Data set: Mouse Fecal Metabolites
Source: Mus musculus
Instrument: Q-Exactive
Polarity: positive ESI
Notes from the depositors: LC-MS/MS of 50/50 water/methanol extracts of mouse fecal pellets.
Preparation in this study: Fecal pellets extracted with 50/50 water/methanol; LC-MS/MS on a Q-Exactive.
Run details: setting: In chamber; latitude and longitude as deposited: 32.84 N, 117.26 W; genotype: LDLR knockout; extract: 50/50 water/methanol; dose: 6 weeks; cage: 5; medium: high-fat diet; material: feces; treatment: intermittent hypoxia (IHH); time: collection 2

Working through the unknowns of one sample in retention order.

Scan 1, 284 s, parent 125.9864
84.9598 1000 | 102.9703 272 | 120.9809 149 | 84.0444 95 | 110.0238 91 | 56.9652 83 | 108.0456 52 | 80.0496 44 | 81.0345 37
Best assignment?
Likely calcium adduct ion: CaC3H4NO2+. (p = 0.65)

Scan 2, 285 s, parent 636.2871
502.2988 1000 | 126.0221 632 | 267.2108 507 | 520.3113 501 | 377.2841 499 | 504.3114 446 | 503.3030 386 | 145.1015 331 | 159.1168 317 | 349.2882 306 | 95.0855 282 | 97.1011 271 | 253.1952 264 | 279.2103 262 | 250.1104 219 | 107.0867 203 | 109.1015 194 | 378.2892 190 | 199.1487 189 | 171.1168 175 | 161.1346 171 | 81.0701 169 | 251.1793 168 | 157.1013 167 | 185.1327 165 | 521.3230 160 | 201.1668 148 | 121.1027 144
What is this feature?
Fragments with one fitting formula: 171.1168 C13H15+, 159.1168 C12H15+, 157.1013 C12H13+, 145.1015 C11H13+, 109.1015 C8H13+, 107.0867 C8H11+, 97.1011 C7H13+, 95.0855 C7H11+, 81.0701 C6H9+.

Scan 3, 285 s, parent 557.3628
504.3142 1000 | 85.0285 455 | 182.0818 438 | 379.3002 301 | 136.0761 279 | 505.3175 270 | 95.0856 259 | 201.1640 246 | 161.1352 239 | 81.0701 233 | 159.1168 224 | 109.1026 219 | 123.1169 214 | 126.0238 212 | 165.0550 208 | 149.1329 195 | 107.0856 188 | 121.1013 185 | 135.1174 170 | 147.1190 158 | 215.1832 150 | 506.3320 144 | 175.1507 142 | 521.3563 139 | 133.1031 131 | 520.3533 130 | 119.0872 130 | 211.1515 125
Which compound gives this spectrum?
Tentative composition C29H53N2O6S+. This ion alone may not settle the call. (p = 0.88).
Peaks:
- 521.3563 C29H49N2O6+
- 504.3142 C29H46NO4S+
- 215.1832 C13H27S+
- 211.1515 C13H23S+
- 201.1640 C15H21+
- 182.0818 C9H12NO3+
- 175.1507 C10H23S+
- 165.0550 C9H9O3+
- 161.1352 C9H21S+
- 159.1168 C12H15+
- 149.1329 C11H17+
- 136.0761 C8H10NO+
- 135.1174 C10H15+
- 126.0238 C5H6N2S+•
- 123.1169 C9H15+
- 121.1013 C9H13+
- 107.0856 C8H11+
- 95.0856 C7H11+
- 85.0285 C4H5O2+
- 81.0701 C6H9+
